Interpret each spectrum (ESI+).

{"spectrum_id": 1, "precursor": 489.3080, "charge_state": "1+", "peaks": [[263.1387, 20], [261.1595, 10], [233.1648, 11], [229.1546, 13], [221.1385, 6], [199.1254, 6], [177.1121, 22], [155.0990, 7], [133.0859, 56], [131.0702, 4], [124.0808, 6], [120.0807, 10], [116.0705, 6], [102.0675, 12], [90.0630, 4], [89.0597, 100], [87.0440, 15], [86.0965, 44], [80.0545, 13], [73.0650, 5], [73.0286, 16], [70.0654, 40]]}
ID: C26H41N4O5+; most likely C26H40N4O5 as [M+H]+. No structure assigned. A better scan would help confirm this. Retention time: 146 s.
Annotated peaks: m/z 263.1387 C14H19N2O3+; m/z 261.1595 C15H21N2O2+; m/z 233.1648 C14H21N2O+; m/z 229.1546 C11H21N2O3+; m/z 131.0702 C6H11O3+; m/z 120.0807 C8H10N+; m/z 116.0705 C5H10NO2+; m/z 87.0440 C4H7O2+; m/z 86.0965 C5H12N+; m/z 73.0650 C4H9O+; m/z 73.0286 C3H5O2+; m/z 70.0654 C4H8N+

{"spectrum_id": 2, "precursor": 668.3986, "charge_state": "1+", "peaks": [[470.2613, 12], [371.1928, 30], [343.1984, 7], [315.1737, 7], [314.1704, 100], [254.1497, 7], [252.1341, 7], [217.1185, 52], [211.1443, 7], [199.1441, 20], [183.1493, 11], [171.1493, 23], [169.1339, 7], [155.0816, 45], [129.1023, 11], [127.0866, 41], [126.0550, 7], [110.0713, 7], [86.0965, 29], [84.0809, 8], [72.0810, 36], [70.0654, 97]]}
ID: Fragments with one fitting formula: 171.1493 C9H19N2O+, 169.1339 C9H17N2O+, 155.0816 C7H11N2O2+, 129.1023 C6H13N2O+, 127.0866 C6H11N2O+, 126.0550 C6H8NO2+, 110.0713 C5H8N3+, 86.0965 C5H12N+, 84.0809 C5H10N+, 72.0810 C4H10N+, 70.0654 C4H8N+. Often a marker: 86.0965 (leucine or isoleucine immonium), 70.0654 (proline immonium); isomers are possible. Retention time: 110 s.

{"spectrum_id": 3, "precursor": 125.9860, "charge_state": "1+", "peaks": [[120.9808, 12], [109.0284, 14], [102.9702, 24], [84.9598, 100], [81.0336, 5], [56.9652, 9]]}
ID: Reads as calcium adduct ion (CaC3H4NO2+). Retention time: 157 s.

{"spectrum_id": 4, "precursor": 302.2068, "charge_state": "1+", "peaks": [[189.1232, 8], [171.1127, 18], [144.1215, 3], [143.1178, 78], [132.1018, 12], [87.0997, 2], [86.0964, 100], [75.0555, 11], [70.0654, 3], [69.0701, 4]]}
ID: Tentatively Gly-Leu-Ile, CCC(C)C(NC(=O)C(CC(C)C)NC(=O)CN)C(=O)O or a related isomer (C14H27N3O4, [M+H]+). Retention time: 114 s.
Structure candidates for C14H27N3O4 [M+H]+, most likely first: Gly-Ile-Ile, CCC(C)C(NC(=O)C(NC(=O)CN)C(C)CC)C(=O)O, p=17%; Gly-Leu-Ile, CCC(C)C(NC(=O)C(CC(C)C)NC(=O)CN)C(=O)O, p=5%; Gly-Ile-Leu, CCC(C)C(NC(=O)CN)C(=O)NC(CC(C)C)C(=O)O, p=4%; none of these, p=74%
Annotated peaks: m/z 189.1232 C8H17N2O3+ (C6H11NO lost); m/z 171.1127 C8H15N2O2+ (C6H13NO2 lost); m/z 143.1178 C7H15N2O+ (C7H13NO3 lost); m/z 132.1018 C6H14NO2+ (C8H14N2O2 lost); m/z 86.0964 C5H12N+; m/z 75.0555 C2H7N2O+; m/z 69.0701 C5H9+

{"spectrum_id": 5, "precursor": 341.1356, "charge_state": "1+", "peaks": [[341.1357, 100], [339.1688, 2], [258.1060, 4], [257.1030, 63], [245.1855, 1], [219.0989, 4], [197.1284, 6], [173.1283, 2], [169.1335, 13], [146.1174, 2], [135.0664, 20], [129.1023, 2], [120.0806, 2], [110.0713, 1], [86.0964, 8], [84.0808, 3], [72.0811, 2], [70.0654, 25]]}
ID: Best ion formula, uncertain: C16H17N6O3+. Retention time: 132 s.
Structure candidates for C16H16N6O3 [M+H]+, most likely first: clathridimine, CN1C(=N)NC(=Nc2nc(Cc3ccc4c(c3)OCO4)cn2C)C1=O, p=24%; Cc1noc(CNc2ncc(Cc3ccc4c(c3)OCO4)c(N)n2)n1 (in silico), p=5%; none of these, p=71%
Annotated peaks: m/z 341.1357 precursor; m/z 257.1030 C13H13N4O2+ (C3H4N2O lost); m/z 219.0989 C9H11N6O+ (C7H6O2 lost); m/z 135.0664 C6H7N4+; m/z 84.0808 C5H10N+; m/z 70.0654 C4H8N+

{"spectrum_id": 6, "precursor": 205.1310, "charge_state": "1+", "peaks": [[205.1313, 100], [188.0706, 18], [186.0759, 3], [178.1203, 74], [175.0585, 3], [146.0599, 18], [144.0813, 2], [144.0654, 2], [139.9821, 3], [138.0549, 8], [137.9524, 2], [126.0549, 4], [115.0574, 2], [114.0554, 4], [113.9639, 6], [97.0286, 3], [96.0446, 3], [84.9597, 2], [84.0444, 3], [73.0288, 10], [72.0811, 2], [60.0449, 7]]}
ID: Best ion formula, uncertain: C10H18N2NaO+. Retention time: 151 s.
Annotated peaks: m/z 205.1313 precursor; m/z 178.1203 C9H17NNaO+ (HCN lost); m/z 84.0444 C4H6NO+ (C6H12NNa lost); m/z 60.0449 C2H6NO+ (C8H12NNa lost)

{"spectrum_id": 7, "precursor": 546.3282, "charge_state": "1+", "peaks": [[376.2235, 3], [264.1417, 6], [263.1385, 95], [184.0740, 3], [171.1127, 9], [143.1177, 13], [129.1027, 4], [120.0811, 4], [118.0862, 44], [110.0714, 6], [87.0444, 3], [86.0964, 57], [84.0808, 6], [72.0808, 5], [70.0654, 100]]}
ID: C28H44N5O6+; most likely C28H43N5O6 as [M+H]+. No structure assigned. Likely class: Polypeptides. Retention time: 155 s.
Annotated peaks: m/z 263.1385 C14H19N2O3+; m/z 171.1127 C8H15N2O2+; m/z 143.1177 C7H15N2O+; m/z 129.1027 C6H13N2O+; m/z 120.0811 C8H10N+; m/z 118.0862 C5H12NO2+; m/z 110.0714 C5H8N3+; m/z 86.0964 C5H12N+; m/z 84.0808 C5H10N+; m/z 72.0808 C4H10N+; m/z 70.0654 C4H8N+

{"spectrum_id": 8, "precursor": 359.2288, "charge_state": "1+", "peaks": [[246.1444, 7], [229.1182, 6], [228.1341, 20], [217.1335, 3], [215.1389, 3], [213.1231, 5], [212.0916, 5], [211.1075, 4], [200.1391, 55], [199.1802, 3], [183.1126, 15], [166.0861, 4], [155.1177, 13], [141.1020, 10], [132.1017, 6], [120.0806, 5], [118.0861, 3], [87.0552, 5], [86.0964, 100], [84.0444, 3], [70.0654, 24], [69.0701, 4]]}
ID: Tentatively Leu-Asn-Ile, CCC(C)C(NC(=O)C(CC(N)=O)NC(=O)C(N)CC(C)C)C(=O)O or a related isomer (C16H30N4O5, [M+H]+). Retention time: 113 s.
Structure candidates for C16H30N4O5 [M+H]+, most likely first: Leu-Asn-Ile, CCC(C)C(NC(=O)C(CC(N)=O)NC(=O)C(N)CC(C)C)C(=O)O, p=17%; Ile-Asn-Ile, CCC(C)C(N)C(=O)NC(CC(N)=O)C(=O)NC(C(=O)O)C(C)CC, p=12%; Ile-Asn-Leu, CCC(C)C(N)C(=O)NC(CC(N)=O)C(=O)NC(CC(C)C)C(=O)O, p=7%; Leu-Asn-Leu, CC(C)CC(N)C(=O)NC(CC(N)=O)C(=O)NC(CC(C)C)C(=O)O, p=6%; none of these, p=58%
Annotated peaks: m/z 246.1444 C10H20N3O4+ (C6H11NO lost); m/z 229.1182 C10H17N2O4+ (C6H14N2O lost); m/z 228.1341 C10H18N3O3+ (C6H13NO2 lost); m/z 213.1231 C10H17N2O3+ (C6H14N2O2 lost); m/z 212.0916 C10H14NO4+ (C6H17N3O lost); m/z 200.1391 C9H18N3O2+ (C7H13NO3 lost); m/z 183.1126 C9H15N2O2+ (C7H16N2O3 lost); m/z 166.0861 C9H12NO2+ (C7H19N3O3 lost); m/z 155.1177 C8H15N2O+; m/z 141.1020 C7H13N2O+; m/z 132.1017 C6H14NO2+; m/z 120.0806 C8H10N+; m/z 87.0552 C3H7N2O+; m/z 86.0964 C5H12N+; m/z 70.0654 C4H8N+

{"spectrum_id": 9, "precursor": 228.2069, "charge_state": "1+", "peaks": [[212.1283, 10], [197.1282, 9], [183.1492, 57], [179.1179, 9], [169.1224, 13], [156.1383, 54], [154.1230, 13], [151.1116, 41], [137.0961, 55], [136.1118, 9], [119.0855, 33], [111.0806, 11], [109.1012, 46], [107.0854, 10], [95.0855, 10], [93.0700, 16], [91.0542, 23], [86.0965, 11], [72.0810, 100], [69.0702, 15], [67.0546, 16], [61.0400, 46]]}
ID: Composition C12H26N3O+; not identified further. A better scan would help confirm this. Retention time: 151 s.
Annotated peaks: m/z 183.1492 C10H19N2O+ (C2H7N lost); m/z 156.1383 C9H18NO+ (C3H8N2 lost); m/z 154.1230 C9H16NO+ (C3H10N2 lost); m/z 136.1118 C9H14N+ (C3H12N2O lost); m/z 119.0855 C9H11+ (C3H15N3O lost); m/z 111.0806 C7H11O+ (C5H15N3 lost); m/z 109.1012 C8H13+ (C4H13N3O lost); m/z 107.0854 C8H11+ (C4H15N3O lost); m/z 95.0855 C7H11+ (C5H15N3O lost); m/z 93.0700 C7H9+ (C5H17N3O lost); m/z 91.0542 C7H7+ (C5H19N3O lost); m/z 86.0965 C5H12N+ (C7H14N2O lost); m/z 72.0810 C4H10N+ (C8H16N2O lost); m/z 69.0702 C5H9+ (C7H17N3O lost); m/z 67.0546 C5H7+ (C7H19N3O lost)

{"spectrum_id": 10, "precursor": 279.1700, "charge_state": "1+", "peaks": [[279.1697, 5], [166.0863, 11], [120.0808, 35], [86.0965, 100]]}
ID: Tentatively H-Leu-Phe-OH, CC(C)CC(N)C(=O)NC(Cc1ccccc1)C(=O)O or a related isomer (C15H22N2O3, [M+H]+). Likely class: Carboxylic acids and derivatives. Retention time: 120 s.
Structure candidates for C15H22N2O3 [M+H]+, most likely first: H-Leu-Phe-OH, CC(C)CC(N)C(=O)NC(Cc1ccccc1)C(=O)O, p=53%; H-Ile-Phe, CCC(C)C(N)C(=O)NC(Cc1ccccc1)C(=O)O, p=6%; none of these, p=41%
Annotated peaks: m/z 279.1697 precursor; m/z 166.0863 C9H12NO2+ (C6H11NO lost); m/z 120.0808 C8H10N+ (C7H13NO3 lost); m/z 86.0965 C5H12N+ (C10H11NO3 lost)

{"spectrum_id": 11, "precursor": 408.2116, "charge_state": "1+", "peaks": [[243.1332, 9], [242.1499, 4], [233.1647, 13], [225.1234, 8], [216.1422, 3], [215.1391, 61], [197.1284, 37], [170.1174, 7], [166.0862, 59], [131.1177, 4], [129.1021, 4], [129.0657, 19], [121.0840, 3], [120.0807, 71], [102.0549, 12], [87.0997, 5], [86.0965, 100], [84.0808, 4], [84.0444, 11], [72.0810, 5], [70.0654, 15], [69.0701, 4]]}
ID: Tentatively Glu-Ile-Phe, CCC(C)C(NC(=O)C(N)CCC(=O)O)C(=O)NC(Cc1ccccc1)C(=O)O or a related isomer (C20H29N3O6, [M+H]+). Likely class: Polypeptides. Retention time: 121 s.
Structure candidates for C20H29N3O6 [M+H]+, most likely first: Glu-Leu-Phe, CC(C)CC(NC(=O)C(N)CCC(=O)O)C(=O)NC(Cc1ccccc1)C(=O)O, p=30%; Glu-Ile-Phe, CCC(C)C(NC(=O)C(N)CCC(=O)O)C(=O)NC(Cc1ccccc1)C(=O)O, p=28%; none of these, p=42%
Annotated peaks: m/z 243.1332 C11H19N2O4+ (C9H11NO2 lost); m/z 233.1647 C14H21N2O+ (C6H9NO5 lost); m/z 225.1234 C11H17N2O3+ (C9H13NO3 lost); m/z 215.1391 C10H19N2O3+ (C10H11NO3 lost); m/z 197.1284 C10H17N2O2+; m/z 170.1174 C9H16NO2+; m/z 166.0862 C9H12NO2+; m/z 129.0657 C5H9N2O2+; m/z 120.0807 C8H10N+; m/z 102.0549 C4H8NO2+; m/z 86.0965 C5H12N+; m/z 84.0444 C4H6NO+; m/z 72.0810 C4H10N+; m/z 70.0654 C4H8N+; m/z 69.0701 C5H9+

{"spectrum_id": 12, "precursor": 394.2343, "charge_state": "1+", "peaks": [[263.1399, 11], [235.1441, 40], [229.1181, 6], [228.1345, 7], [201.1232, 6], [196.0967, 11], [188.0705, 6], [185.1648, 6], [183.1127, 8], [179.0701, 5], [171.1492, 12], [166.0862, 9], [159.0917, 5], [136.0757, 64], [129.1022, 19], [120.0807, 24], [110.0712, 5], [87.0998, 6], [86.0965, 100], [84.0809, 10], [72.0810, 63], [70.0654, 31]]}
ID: Tentatively Tyr-Val-Ile, CCC(C)C(NC(=O)C(NC(=O)C(N)Cc1ccc(O)cc1)C(C)C)C(=O)O or a related isomer (C20H31N3O5, [M+H]+). Retention time: 121 s.
Structure candidates for C20H31N3O5 [M+H]+, most likely first: Tyr-Val-Ile, CCC(C)C(NC(=O)C(NC(=O)C(N)Cc1ccc(O)cc1)C(C)C)C(=O)O, p=20%; Tyr-Val-Leu, CC(C)CC(NC(=O)C(NC(=O)C(N)Cc1ccc(O)cc1)C(C)C)C(=O)O, p=4%; none of these, p=76%
Annotated peaks: m/z 263.1399 C14H19N2O3+ (C6H13NO2 lost); m/z 235.1441 C13H19N2O2+ (C7H13NO3 lost); m/z 229.1181 C10H17N2O4+ (C10H15NO lost); m/z 228.1345 C10H18N3O3+ (C10H14O2 lost); m/z 201.1232 C9H17N2O3+ (C11H15NO2 lost); m/z 196.0967 C10H14NO3+ (C10H18N2O2 lost); m/z 188.0705 C11H10NO2+; m/z 185.1648 C10H21N2O+; m/z 183.1127 C9H15N2O2+; m/z 179.0701 C10H11O3+; m/z 171.1492 C9H19N2O+; m/z 166.0862 C9H12NO2+; m/z 159.0917 C10H11N2+; m/z 136.0757 C8H10NO+; m/z 129.1022 C6H13N2O+; m/z 120.0807 C8H10N+; m/z 110.0712 C5H8N3+; m/z 86.0965 C5H12N+; m/z 84.0809 C5H10N+; m/z 72.0810 C4H10N+; m/z 70.0654 C4H8N+

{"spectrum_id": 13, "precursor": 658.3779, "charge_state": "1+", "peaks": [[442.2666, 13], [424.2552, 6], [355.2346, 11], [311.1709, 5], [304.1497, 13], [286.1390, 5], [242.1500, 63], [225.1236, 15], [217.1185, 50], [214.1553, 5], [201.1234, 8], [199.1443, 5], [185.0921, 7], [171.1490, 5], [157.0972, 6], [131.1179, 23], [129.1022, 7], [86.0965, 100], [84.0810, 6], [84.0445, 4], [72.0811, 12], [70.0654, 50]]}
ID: Fragments with one fitting formula: 157.0972 C7H13N2O2+, 131.1179 C6H15N2O+, 129.1022 C6H13N2O+, 86.0965 C5H12N+, 84.0810 C5H10N+, 72.0811 C4H10N+, 70.0654 C4H8N+. Often a marker: 86.0965 (leucine or isoleucine immonium), 70.0654 (proline immonium); isomers are possible. Retention time: 110 s.

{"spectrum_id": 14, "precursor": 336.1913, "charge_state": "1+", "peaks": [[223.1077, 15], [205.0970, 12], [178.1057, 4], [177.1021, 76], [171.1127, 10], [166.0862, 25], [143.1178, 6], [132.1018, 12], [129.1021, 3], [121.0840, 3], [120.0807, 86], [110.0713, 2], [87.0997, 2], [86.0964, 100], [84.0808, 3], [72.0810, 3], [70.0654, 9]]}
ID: Tentatively Gly-Leu-Phe, CC(C)CC(NC(=O)CN)C(=O)NC(Cc1ccccc1)C(=O)O or a related isomer (C17H25N3O4, [M+H]+). Retention time: 122 s.
Structure candidates for C17H25N3O4 [M+H]+, most likely first: Gly-Leu-Phe, CC(C)CC(NC(=O)CN)C(=O)NC(Cc1ccccc1)C(=O)O, p=29%; Gly-Phe-Leu, CC(C)CC(NC(=O)C(Cc1ccccc1)NC(=O)CN)C(=O)O, p=5%; Gly-Phe-Ile, CCC(C)C(NC(=O)C(Cc1ccccc1)NC(=O)CN)C(=O)O, p=5%; Gly-Ile-Phe, CCC(C)C(NC(=O)CN)C(=O)NC(Cc1ccccc1)C(=O)O, p=5%; none of these, p=56%
Annotated peaks: m/z 223.1077 C11H15N2O3+ (C6H11NO lost); m/z 205.0970 C11H13N2O2+ (C6H13NO2 lost); m/z 177.1021 C10H13N2O+ (C7H13NO3 lost); m/z 171.1127 C8H15N2O2+ (C9H11NO2 lost); m/z 166.0862 C9H12NO2+ (C8H14N2O2 lost); m/z 143.1178 C7H15N2O+ (C10H11NO3 lost); m/z 132.1018 C6H14NO2+; m/z 120.0807 C8H10N+; m/z 86.0964 C5H12N+; m/z 70.0654 C4H8N+

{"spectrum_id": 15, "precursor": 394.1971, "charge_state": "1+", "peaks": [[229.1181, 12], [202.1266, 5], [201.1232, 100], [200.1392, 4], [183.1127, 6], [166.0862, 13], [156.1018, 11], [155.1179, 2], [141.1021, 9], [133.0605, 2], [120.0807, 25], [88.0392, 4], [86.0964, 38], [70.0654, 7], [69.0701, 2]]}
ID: Tentatively Asp-Ile-Phe, CCC(C)C(NC(=O)C(N)CC(=O)O)C(=O)NC(Cc1ccccc1)C(=O)O or a related isomer (C19H27N3O6, [M+H]+). Likely class: Polypeptides. Retention time: 128 s.
Structure candidates for C19H27N3O6 [M+H]+, most likely first: Asp-Ile-Phe, CCC(C)C(NC(=O)C(N)CC(=O)O)C(=O)NC(Cc1ccccc1)C(=O)O, p=52%; Asp-Leu-Phe, CC(C)CC(NC(=O)C(N)CC(=O)O)C(=O)NC(Cc1ccccc1)C(=O)O, p=7%; none of these, p=41%
Annotated peaks: m/z 229.1181 C10H17N2O4+ (C9H11NO2 lost); m/z 201.1232 C9H17N2O3+ (C10H11NO3 lost); m/z 200.1392 C9H18N3O2+ (C10H10O4 lost); m/z 183.1127 C9H15N2O2+; m/z 166.0862 C9H12NO2+; m/z 156.1018 C8H14NO2+; m/z 141.1021 C7H13N2O+; m/z 120.0807 C8H10N+; m/z 88.0392 C3H6NO2+; m/z 86.0964 C5H12N+; m/z 70.0654 C4H8N+

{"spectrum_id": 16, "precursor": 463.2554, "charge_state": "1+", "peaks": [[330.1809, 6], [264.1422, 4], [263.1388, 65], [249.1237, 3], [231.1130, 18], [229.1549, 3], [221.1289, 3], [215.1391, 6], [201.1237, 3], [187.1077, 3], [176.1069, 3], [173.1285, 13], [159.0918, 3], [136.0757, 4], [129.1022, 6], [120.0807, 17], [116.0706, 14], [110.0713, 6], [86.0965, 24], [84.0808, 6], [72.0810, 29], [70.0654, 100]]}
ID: C23H35N4O6+; most likely C23H34N4O6 as [M+H]+. No structure assigned. Retention time: 124 s.
Annotated peaks: m/z 330.1809 C18H24N3O3+ (C5H11NO3 lost); m/z 263.1388 C14H19N2O3+; m/z 231.1130 C13H15N2O2+; m/z 215.1391 C10H19N2O3+; m/z 173.1285 C8H17N2O2+; m/z 136.0757 C8H10NO+; m/z 129.1022 C6H13N2O+; m/z 120.0807 C8H10N+; m/z 116.0706 C5H10NO2+; m/z 110.0713 C5H8N3+; m/z 86.0965 C5H12N+; m/z 84.0808 C5H10N+; m/z 72.0810 C4H10N+; m/z 70.0654 C4H8N+

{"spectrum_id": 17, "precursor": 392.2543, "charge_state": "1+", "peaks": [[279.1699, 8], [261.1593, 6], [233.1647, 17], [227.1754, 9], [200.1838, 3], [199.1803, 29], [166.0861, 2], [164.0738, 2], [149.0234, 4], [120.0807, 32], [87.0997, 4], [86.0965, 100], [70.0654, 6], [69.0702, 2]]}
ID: Tentatively Leu-Ile-Phe, CCC(C)C(NC(=O)C(N)CC(C)C)C(=O)NC(Cc1ccccc1)C(=O)O or a related isomer (C21H33N3O4, [M+H]+). Likely class: Polypeptides. Retention time: 142 s.
Structure candidates for C21H33N3O4 [M+H]+, most likely first: Leu-Leu-Phe, CC(C)CC(N)C(=O)NC(CC(C)C)C(=O)NC(Cc1ccccc1)C(=O)O, p=14%; Ile-Leu-Phe, CCC(C)C(N)C(=O)NC(CC(C)C)C(=O)NC(Cc1ccccc1)C(=O)O, p=5%; Ile-Ile-Phe, CCC(C)C(N)C(=O)NC(C(=O)NC(Cc1ccccc1)C(=O)O)C(C)CC, p=4%; Leu-Ile-Phe, CCC(C)C(NC(=O)C(N)CC(C)C)C(=O)NC(Cc1ccccc1)C(=O)O, p=3%; none of these, p=74%
Annotated peaks: m/z 279.1699 C15H23N2O3+ (C6H11NO lost); m/z 261.1593 C15H21N2O2+ (C6H13NO2 lost); m/z 233.1647 C14H21N2O+ (C7H13NO3 lost); m/z 227.1754 C12H23N2O2+ (C9H11NO2 lost); m/z 199.1803 C11H23N2O+ (C10H11NO3 lost); m/z 149.0234 C8H5O3+; m/z 120.0807 C8H10N+; m/z 86.0965 C5H12N+; m/z 70.0654 C4H8N+

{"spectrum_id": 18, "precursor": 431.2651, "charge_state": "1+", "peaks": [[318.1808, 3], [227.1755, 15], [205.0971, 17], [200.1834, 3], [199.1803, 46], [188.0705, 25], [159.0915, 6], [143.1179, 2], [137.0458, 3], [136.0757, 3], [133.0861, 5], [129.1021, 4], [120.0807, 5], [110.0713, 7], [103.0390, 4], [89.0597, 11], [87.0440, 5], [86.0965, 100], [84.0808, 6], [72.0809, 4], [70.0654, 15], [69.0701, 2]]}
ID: C23H35N4O4+; most likely C23H34N4O4 as [M+H]+. No structure assigned. Likely class: Polypeptides. Retention time: 143 s.
Structure candidates for C23H34N4O4 [M+H]+, most likely first: CC(C)CC(N)C(=O)NC(CC(C)C)C(=O)NC(Cc1c[nH]c2ccccc12)C(=O)O, p=17%; CCC(C)C(N)C(=O)NC(CC(C)C)C(=O)NC(Cc1c[nH]c2ccccc12)C(=O)O, p=12%; CCC(C)C(NC(=O)C(N)CC(C)C)C(=O)NC(Cc1c[nH]c2ccccc12)C(=O)O, p=10%; CCC(C)C(N)C(=O)NC(C(=O)NC(Cc1c[nH]c2ccccc12)C(=O)O)C(C)CC, p=8%; none of these, p=53%
Annotated peaks: m/z 227.1755 C12H23N2O2+; m/z 205.0971 C11H13N2O2+; m/z 199.1803 C11H23N2O+; m/z 188.0705 C11H10NO2+; m/z 159.0915 C10H11N2+; m/z 129.1021 C6H13N2O+; m/z 120.0807 C8H10N+; m/z 110.0713 C5H8N3+; m/z 87.0440 C4H7O2+; m/z 86.0965 C5H12N+; m/z 84.0808 C5H10N+; m/z 70.0654 C4H8N+

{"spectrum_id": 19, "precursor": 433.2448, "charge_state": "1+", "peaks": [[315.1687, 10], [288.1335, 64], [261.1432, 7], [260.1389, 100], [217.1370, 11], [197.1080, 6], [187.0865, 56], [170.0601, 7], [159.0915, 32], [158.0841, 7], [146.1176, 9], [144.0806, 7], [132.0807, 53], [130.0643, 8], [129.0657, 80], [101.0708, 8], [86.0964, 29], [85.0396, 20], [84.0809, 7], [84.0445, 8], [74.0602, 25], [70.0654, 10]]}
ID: Best ion formula, uncertain: C22H33N4O5+. Retention time: 153 s.
Structure candidates for C22H32N4O5 [M+H]+, most likely first: COC(=O)C(CC(C)C)NC(=O)C(Cc1c[nH]c2ccccc12)NC(=O)C(N)C(C)O (in silico), p=9%; CCC(C)C(NC(=O)C(Cc1c[nH]c2ccccc12)NC(=O)C(N)C(C)O)C(=O)OC (in silico), p=4%; none of these, p=87%
Annotated peaks: m/z 288.1335 C15H18N3O3+ (C7H15NO2 lost); m/z 260.1389 C14H18N3O2+ (C8H15NO3 lost); m/z 197.1080 C13H13N2+; m/z 187.0865 C11H11N2O+; m/z 170.0601 C11H8NO+; m/z 159.0915 C10H11N2+; m/z 146.1176 C7H16NO2+; m/z 144.0806 C10H10N+; m/z 132.0807 C9H10N+; m/z 130.0643 C9H8N+; m/z 129.0657 C5H9N2O2+; m/z 101.0708 C4H9N2O+; m/z 86.0964 C5H12N+; m/z 85.0396 C3H5N2O+; m/z 84.0809 C5H10N+; m/z 84.0445 C4H6NO+; m/z 74.0602 C3H8NO+; m/z 70.0654 C4H8N+

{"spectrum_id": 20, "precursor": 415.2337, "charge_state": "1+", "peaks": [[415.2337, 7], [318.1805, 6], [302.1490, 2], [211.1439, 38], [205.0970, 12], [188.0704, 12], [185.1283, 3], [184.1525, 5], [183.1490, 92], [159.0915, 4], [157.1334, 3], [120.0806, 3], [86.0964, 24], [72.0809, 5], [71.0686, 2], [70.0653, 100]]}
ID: Tentatively CCC(C)C(NC(=O)C1CCCN1)C(=O)NC(Cc1c[nH]c2ccccc12)C(=O)O or a related isomer (C22H30N4O4, [M+H]+). Retention time: 134 s.
Structure candidates for C22H30N4O4 [M+H]+, most likely first: CC(C)CC(NC(=O)C1CCCN1)C(=O)NC(Cc1c[nH]c2ccccc12)C(=O)O, p=23%; CCC(C)C(NC(=O)C1CCCN1)C(=O)NC(Cc1c[nH]c2ccccc12)C(=O)O, p=10%; none of these, p=67%
Annotated peaks: m/z 415.2337 precursor; m/z 318.1805 C17H24N3O3+ (C5H7NO lost); m/z 211.1439 C11H19N2O2+; m/z 205.0970 C11H13N2O2+; m/z 188.0704 C11H10NO2+; m/z 183.1490 C10H19N2O+; m/z 86.0964 C5H12N+; m/z 72.0809 C4H10N+; m/z 70.0653 C4H8N+

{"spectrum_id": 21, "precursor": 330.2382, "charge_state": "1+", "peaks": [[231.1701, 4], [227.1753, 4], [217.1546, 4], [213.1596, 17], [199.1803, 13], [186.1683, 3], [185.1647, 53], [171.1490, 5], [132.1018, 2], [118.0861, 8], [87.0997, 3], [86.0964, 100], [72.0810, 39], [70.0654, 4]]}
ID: Tentatively Val-Val-Ile, CCC(C)C(NC(=O)C(NC(=O)C(N)C(C)C)C(C)C)C(=O)O or a related isomer (C16H31N3O4, [M+H]+). Retention time: 122 s.
Structure candidates for C16H31N3O4 [M+H]+, most likely first: Val-Val-Ile, CCC(C)C(NC(=O)C(NC(=O)C(N)C(C)C)C(C)C)C(=O)O, p=21%; Val-Ile-Val, CCC(C)C(NC(=O)C(N)C(C)C)C(=O)NC(C(=O)O)C(C)C, p=13%; none of these, p=66%
Annotated peaks: m/z 227.1753 C12H23N2O2+ (C4H9NO2 lost); m/z 213.1596 C11H21N2O2+ (C5H11NO2 lost); m/z 199.1803 C11H23N2O+ (C5H9NO3 lost); m/z 185.1647 C10H21N2O+ (C6H11NO3 lost); m/z 171.1490 C9H19N2O+ (C7H13NO3 lost); m/z 118.0861 C5H12NO2+; m/z 86.0964 C5H12N+; m/z 72.0810 C4H10N+; m/z 70.0654 C4H8N+

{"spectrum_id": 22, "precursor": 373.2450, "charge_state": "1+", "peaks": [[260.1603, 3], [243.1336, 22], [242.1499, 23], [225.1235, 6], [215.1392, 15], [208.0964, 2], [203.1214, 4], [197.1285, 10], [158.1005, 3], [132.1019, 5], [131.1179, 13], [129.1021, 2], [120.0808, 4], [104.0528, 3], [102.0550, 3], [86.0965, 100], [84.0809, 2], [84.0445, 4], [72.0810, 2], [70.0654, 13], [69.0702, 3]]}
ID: Tentatively Gln-Leu-Ile, CCC(C)C(NC(=O)C(CC(C)C)NC(=O)C(N)CCC(N)=O)C(=O)O or a related isomer (C17H32N4O5, [M+H]+). Retention time: 117 s.
Annotated peaks: m/z 243.1336 C11H19N2O4+ (C6H14N2O lost); m/z 242.1499 C11H20N3O3+ (C6H13NO2 lost); m/z 225.1235 C11H17N2O3+ (C6H16N2O2 lost); m/z 215.1392 C10H19N2O3+ (C7H14N2O2 lost); m/z 197.1285 C10H17N2O2+ (C7H16N2O3 lost); m/z 132.1019 C6H14NO2+; m/z 131.1179 C6H15N2O+; m/z 120.0808 C8H10N+; m/z 86.0965 C5H12N+; m/z 70.0654 C4H8N+

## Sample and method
Source given for the study: environmental samples
Mass spectrometer: Q Exactive
Study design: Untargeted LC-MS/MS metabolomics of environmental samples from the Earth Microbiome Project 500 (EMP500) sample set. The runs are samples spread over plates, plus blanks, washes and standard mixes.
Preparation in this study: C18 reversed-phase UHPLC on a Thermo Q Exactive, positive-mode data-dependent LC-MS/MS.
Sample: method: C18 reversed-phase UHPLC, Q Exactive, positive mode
Dataset: EMP 500 Metabolomics
Keywords: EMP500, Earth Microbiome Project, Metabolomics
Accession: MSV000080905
